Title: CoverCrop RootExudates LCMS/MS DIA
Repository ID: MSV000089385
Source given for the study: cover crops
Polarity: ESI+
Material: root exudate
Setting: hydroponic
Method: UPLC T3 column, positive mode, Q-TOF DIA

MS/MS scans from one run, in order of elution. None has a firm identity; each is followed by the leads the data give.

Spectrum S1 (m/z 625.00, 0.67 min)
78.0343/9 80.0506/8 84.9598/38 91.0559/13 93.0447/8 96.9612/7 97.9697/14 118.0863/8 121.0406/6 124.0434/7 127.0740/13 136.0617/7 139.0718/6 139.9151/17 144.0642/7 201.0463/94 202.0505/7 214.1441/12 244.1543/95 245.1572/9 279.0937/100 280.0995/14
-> Likely inorganic or metal-containing ion. A better scan would help confirm this. (p = 0.78)

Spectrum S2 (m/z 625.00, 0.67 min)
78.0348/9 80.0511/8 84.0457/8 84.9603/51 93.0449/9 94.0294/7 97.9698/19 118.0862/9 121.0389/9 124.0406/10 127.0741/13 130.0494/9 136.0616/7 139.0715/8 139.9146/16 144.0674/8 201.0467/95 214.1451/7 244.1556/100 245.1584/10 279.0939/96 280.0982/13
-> Likely inorganic or metal-containing ion. A better scan would help confirm this. (p = 0.78)

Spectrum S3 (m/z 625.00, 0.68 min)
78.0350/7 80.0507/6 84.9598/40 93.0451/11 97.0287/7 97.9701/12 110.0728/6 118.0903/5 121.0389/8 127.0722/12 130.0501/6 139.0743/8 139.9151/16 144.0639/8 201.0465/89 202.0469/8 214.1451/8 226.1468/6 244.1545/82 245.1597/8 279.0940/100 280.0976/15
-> Likely inorganic or metal-containing ion. A better scan would help confirm this. (p = 0.78)

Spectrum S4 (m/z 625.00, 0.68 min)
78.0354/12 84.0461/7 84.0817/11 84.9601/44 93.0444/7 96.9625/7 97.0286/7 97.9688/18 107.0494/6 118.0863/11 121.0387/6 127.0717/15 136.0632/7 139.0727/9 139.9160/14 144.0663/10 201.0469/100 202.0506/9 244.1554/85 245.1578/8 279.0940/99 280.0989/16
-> Likely inorganic or metal-containing ion. A better scan would help confirm this. (p = 0.78)

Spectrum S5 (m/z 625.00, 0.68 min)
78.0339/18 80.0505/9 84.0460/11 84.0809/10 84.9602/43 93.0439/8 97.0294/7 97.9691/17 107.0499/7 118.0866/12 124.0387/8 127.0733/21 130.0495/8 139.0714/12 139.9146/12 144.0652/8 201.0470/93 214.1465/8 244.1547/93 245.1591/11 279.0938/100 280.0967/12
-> Likely inorganic or metal-containing ion. A better scan would help confirm this. (p = 0.78)

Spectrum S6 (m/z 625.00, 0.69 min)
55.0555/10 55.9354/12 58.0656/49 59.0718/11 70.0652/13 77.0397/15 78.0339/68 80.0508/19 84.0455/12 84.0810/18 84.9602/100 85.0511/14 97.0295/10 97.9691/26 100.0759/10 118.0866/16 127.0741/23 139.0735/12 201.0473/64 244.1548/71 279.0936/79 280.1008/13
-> Likely inorganic or metal-containing ion. A better scan would help confirm this. (p = 0.78)

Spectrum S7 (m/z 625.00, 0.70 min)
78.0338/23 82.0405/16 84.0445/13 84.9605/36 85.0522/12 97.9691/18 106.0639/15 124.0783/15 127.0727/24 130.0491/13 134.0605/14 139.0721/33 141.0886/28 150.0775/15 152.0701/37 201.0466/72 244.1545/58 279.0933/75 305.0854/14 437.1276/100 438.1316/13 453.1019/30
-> Likely inorganic or metal-containing ion. A better scan would help confirm this. (p = 0.78)

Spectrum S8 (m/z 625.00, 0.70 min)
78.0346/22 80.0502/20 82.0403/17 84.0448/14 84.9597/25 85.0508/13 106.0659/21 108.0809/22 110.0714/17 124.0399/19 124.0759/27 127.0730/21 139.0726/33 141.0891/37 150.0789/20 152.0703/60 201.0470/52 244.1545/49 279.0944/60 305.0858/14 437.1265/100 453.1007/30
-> Likely inorganic or metal-containing ion. A better scan would help confirm this. (p = 0.78)

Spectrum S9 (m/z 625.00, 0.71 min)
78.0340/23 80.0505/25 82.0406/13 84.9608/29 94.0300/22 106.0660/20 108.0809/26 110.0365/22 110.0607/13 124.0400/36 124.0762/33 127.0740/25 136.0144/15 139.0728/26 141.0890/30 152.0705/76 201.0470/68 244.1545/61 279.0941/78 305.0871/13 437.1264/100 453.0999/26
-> Likely inorganic or metal-containing ion. A better scan would help confirm this. (p = 0.78)

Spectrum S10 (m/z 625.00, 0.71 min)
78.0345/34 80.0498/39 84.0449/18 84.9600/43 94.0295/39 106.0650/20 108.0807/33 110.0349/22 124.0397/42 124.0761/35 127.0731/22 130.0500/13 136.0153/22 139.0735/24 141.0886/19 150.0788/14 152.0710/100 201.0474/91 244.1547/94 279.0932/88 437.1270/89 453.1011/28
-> Likely inorganic or metal-containing ion. A better scan would help confirm this. (p = 0.78)

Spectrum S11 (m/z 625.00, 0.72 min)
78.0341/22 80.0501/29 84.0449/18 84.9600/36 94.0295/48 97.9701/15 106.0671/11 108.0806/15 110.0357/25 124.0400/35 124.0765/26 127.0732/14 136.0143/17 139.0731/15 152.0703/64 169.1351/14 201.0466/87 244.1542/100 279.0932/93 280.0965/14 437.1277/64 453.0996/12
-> Likely inorganic or metal-containing ion. A better scan would help confirm this. (p = 0.78)

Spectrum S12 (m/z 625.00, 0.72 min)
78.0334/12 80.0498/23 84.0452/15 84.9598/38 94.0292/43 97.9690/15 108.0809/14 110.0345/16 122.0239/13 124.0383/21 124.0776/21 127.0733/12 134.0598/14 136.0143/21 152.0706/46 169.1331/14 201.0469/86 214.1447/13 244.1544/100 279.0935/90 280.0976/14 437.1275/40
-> Likely inorganic or metal-containing ion. A better scan would help confirm this. (p = 0.78)

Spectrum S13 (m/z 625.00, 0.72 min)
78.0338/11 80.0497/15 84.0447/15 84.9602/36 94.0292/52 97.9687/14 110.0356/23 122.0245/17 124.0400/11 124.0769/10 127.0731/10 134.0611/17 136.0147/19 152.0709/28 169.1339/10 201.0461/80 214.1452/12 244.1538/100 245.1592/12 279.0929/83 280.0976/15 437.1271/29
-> Likely inorganic or metal-containing ion. A better scan would help confirm this. (p = 0.78)

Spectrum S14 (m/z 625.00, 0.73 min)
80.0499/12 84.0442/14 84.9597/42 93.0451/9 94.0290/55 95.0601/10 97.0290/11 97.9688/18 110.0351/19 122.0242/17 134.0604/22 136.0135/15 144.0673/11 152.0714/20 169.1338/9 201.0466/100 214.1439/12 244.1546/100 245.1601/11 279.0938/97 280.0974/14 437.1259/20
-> Likely inorganic or metal-containing ion. A better scan would help confirm this. (p = 0.78)

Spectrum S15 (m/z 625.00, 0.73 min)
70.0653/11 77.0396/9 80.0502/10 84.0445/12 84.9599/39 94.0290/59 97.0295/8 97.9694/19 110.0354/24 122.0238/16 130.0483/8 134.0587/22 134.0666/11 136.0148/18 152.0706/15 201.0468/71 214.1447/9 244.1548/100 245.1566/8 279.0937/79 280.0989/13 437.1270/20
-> Likely inorganic or metal-containing ion. A better scan would help confirm this. (p = 0.78)

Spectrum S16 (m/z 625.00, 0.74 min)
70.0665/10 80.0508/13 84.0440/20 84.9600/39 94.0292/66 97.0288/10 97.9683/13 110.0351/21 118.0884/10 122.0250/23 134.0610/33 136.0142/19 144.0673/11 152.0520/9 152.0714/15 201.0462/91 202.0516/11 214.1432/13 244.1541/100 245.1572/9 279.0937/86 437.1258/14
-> Likely inorganic or metal-containing ion. A better scan would help confirm this. (p = 0.78)

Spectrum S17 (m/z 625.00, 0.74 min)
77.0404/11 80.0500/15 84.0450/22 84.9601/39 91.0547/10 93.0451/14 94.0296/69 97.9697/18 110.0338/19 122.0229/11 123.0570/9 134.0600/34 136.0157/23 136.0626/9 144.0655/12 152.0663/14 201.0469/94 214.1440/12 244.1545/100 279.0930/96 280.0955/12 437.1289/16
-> Likely inorganic or metal-containing ion. A better scan would help confirm this. (p = 0.78)

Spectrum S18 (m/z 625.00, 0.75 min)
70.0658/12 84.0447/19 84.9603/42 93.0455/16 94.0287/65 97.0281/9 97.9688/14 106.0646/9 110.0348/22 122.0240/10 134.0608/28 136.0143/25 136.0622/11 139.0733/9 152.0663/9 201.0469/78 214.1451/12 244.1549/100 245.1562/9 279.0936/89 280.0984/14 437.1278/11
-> Likely inorganic or metal-containing ion. A better scan would help confirm this. (p = 0.78)

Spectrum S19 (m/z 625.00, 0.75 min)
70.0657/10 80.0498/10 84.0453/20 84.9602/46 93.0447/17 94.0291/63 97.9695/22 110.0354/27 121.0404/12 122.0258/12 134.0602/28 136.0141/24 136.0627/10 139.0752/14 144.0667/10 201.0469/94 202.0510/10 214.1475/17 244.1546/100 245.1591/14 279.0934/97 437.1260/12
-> Likely inorganic or metal-containing ion. A better scan would help confirm this. (p = 0.78)

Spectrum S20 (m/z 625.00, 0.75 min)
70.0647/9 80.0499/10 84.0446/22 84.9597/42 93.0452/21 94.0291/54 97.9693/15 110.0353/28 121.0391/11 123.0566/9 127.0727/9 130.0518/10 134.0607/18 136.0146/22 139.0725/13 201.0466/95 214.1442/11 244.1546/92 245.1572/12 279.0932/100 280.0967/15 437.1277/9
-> Likely inorganic or metal-containing ion. A better scan would help confirm this. (p = 0.78)

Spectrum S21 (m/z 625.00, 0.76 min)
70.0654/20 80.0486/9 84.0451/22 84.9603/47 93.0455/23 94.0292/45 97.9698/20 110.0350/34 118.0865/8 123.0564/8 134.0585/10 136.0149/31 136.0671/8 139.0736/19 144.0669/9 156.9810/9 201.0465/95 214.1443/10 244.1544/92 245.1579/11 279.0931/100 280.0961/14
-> Likely inorganic or metal-containing ion. A better scan would help confirm this. (p = 0.78)

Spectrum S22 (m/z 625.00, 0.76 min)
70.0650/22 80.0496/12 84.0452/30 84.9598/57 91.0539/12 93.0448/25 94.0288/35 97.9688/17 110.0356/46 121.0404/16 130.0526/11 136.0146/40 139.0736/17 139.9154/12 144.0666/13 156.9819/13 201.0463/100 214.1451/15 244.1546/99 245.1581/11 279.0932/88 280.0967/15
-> Likely inorganic or metal-containing ion. A better scan would help confirm this. (p = 0.78)
